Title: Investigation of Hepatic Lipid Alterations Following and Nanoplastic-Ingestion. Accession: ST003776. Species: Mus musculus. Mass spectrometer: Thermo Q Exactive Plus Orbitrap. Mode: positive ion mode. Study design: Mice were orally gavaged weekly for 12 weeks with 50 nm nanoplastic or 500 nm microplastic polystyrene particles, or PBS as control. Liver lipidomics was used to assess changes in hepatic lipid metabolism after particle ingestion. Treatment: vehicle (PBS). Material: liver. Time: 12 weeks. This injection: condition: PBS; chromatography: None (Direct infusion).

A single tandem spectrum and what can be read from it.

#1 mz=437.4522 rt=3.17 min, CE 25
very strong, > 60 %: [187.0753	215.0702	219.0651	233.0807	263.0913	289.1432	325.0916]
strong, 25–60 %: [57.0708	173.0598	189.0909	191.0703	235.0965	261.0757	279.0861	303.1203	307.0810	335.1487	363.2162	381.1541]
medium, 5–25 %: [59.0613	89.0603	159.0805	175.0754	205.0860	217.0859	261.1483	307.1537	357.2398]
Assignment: By mass alone: 89.0603 C4H9O2+, 59.0613 C2H7N2+. Often a marker: 89.0603 (polyethylene glycol unit); isomers are possible. No confident formula. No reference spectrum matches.
